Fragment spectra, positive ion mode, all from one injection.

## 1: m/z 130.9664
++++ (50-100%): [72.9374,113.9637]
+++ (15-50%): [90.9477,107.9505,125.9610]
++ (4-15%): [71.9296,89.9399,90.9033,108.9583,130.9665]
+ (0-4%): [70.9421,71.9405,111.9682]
Reads as inorganic or metal-containing ion. It comes off at 0.0 min.

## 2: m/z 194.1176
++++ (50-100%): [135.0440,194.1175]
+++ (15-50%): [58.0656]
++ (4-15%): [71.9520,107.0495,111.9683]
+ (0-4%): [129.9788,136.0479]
Tentatively (4-carboxyphenyl)methyl-trimethylazanium, C[N+](C)(C)Cc1ccc(C(=O)O)cc1 (C11H16NO2, [M]+). It comes off at 1.1 min.
Ranked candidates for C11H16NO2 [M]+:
- (4-carboxyphenyl)methyl-trimethylazanium, C[N+](C)(C)Cc1ccc(C(=O)O)cc1 (0.58)
- (3-carboxyphenyl)methyl-trimethylazanium, C[N+](C)(C)Cc1cccc(C(=O)O)c1 (0.06)
- other (0.36)
Assigned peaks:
- 58.0656 C3H8N+
- 107.0495 C7H7O+ loss of C4H9NO
- 135.0440 C8H7O2+ loss of C3H9N
- 194.1175 C11H16NO2+ precursor

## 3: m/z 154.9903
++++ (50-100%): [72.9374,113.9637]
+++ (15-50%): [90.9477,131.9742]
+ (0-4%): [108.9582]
Reads as inorganic or metal-containing ion. It comes off at 0.8 min.

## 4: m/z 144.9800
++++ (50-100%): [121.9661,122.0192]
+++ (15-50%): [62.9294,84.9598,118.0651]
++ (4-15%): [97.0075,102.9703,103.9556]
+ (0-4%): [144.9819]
Reads as inorganic or metal-containing ion. It comes off at 0.9 min.

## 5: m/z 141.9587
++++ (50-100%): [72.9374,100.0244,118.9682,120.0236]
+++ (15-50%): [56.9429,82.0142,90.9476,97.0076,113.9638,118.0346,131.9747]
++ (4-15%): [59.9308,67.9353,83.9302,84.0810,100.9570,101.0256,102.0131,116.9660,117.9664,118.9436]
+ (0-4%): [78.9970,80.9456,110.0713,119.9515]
Reads as inorganic or metal-containing ion. It comes off at 0.2 min.

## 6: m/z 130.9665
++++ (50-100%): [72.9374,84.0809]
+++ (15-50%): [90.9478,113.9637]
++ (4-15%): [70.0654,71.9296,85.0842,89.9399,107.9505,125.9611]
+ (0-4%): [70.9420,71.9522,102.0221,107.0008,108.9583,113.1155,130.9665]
Probably not a sample metabolite as such: iron adduct ion, FeC2H5NO2+. It comes off at 0.2 min.

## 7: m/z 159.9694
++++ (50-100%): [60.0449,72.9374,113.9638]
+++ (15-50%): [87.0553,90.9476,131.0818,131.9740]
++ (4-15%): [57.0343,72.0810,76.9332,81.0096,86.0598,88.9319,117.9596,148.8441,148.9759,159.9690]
Reads as inorganic or metal-containing ion. A better scan would help confirm this. It comes off at 0.8 min.

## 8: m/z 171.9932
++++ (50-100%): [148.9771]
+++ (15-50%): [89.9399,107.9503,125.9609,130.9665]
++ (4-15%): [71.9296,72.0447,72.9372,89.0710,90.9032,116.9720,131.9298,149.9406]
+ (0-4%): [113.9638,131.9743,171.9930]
Reads as inorganic or metal-containing ion. It comes off at 0.8 min.

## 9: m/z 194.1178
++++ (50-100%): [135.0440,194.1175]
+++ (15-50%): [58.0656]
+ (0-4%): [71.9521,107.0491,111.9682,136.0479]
Tentatively (4-carboxyphenyl)methyl-trimethylazanium, C[N+](C)(C)Cc1ccc(C(=O)O)cc1 (C11H16NO2, [M]+). It comes off at 0.8 min.
Ranked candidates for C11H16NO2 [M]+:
- (4-carboxyphenyl)methyl-trimethylazanium, C[N+](C)(C)Cc1ccc(C(=O)O)cc1 (0.58)
- (3-carboxyphenyl)methyl-trimethylazanium, C[N+](C)(C)Cc1cccc(C(=O)O)c1 (0.06)
- other (0.36)
Assigned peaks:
- 58.0656 C3H8N+
- 135.0440 C8H7O2+ loss of C3H9N
- 194.1175 C11H16NO2+ precursor

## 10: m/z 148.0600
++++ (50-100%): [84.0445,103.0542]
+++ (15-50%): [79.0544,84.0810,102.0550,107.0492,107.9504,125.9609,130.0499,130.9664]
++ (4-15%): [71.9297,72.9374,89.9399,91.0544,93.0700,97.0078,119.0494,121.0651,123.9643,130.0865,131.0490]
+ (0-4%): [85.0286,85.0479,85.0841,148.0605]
Likely glutamic acid, NC(CCC(=O)O)C(=O)O (C5H9NO4, [M+H]+). Much of the strong signal is not assigned to this ion. It comes off at 0.5 min.

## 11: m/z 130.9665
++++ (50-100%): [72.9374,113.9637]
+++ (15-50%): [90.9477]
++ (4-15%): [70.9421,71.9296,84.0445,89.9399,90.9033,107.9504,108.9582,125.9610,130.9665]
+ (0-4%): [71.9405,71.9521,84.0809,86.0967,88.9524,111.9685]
Reads as inorganic or metal-containing ion. It comes off at 0.8 min.

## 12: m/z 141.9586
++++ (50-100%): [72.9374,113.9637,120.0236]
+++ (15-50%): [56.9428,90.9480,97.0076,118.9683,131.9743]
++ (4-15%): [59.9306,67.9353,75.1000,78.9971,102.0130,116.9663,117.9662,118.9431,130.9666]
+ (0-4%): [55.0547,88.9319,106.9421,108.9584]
Reads as inorganic or metal-containing ion. It comes off at 1.0 min.

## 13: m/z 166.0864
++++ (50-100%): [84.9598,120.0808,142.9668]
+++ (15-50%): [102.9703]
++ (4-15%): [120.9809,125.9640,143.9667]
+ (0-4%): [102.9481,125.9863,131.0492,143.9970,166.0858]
The ion is C9H12NO2+. Much of the strong signal is not assigned to this ion. It comes off at 0.8 min.

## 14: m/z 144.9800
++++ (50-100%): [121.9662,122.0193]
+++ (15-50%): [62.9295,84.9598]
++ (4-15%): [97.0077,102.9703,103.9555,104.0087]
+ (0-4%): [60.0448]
Reads as inorganic or metal-containing ion. It comes off at 0.7 min.

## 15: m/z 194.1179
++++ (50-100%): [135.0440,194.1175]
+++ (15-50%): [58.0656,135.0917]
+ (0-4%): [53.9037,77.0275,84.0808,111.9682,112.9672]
Tentatively (4-carboxyphenyl)methyl-trimethylazanium, C[N+](C)(C)Cc1ccc(C(=O)O)cc1 (C11H16NO2, [M]+). It comes off at 0.6 min.
Ranked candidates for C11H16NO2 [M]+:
- (4-carboxyphenyl)methyl-trimethylazanium, C[N+](C)(C)Cc1ccc(C(=O)O)cc1 (0.56)
- (3-carboxyphenyl)methyl-trimethylazanium, C[N+](C)(C)Cc1cccc(C(=O)O)c1 (0.06)
- other (0.38)
Assigned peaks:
- 58.0656 C3H8N+
- 135.0440 C8H7O2+ loss of C3H9N
- 194.1175 C11H16NO2+ precursor

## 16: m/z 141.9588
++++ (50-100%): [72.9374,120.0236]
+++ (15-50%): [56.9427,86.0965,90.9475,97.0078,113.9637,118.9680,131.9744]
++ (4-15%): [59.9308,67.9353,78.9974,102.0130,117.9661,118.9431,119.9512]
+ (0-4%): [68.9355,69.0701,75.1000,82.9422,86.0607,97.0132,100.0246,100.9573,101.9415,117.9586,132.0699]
Reads as inorganic or metal-containing ion. It comes off at 0.6 min.

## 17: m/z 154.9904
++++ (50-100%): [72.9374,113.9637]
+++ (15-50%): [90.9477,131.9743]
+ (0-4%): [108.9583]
Reads as inorganic or metal-containing ion. It comes off at 0.7 min.

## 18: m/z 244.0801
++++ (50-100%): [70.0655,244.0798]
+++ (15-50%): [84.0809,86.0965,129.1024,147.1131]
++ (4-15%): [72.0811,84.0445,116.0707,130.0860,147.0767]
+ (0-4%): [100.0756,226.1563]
Small ions: 130.0860 C6H12NO2+, 116.0707 C5H10NO2+, 86.0965 C5H12N+, 84.0809 C5H10N+, 84.0445 C4H6NO+, 70.0655 C4H8N+. Commonly read as 86.0965 (leucine or isoleucine immonium), 84.0809 (lysine or pipecolate immonium), 70.0655 (proline immonium), though other structures fit. It comes off at 0.5 min.

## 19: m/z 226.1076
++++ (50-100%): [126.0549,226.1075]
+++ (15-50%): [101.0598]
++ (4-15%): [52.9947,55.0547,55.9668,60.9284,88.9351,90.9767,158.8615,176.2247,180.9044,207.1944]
Likely formula C11H15NO4 ([M+H]+, ion C11H16NO4+). A better scan would help confirm this. It comes off at 0.9 min.
Ranked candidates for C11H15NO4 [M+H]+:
- 5-(3-hydroxy-2-methyl-4-oxo-1-pyridinyl)pentanoic acid, Cc1c(O)c(=O)ccn1CCCCC(=O)O (0.15)
- Cc1cc(O)cc(=O)n1CCCCC(=O)O (in silico) (0.05)
- other (0.80)
Assigned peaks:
- 55.0547 C4H7+
- 101.0598 C5H9O2+
- 126.0549 C6H8NO2+
- 226.1075 C11H16NO4+ precursor

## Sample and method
Organism: Rattus
Instrument: Q Exactive
Preparation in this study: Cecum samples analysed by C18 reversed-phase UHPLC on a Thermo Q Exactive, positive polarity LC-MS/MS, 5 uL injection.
Material: cecum
Method: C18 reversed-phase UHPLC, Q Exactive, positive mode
Project: SEED - Rat Cecum
Keywords: SEED, CMI, rat, cecum
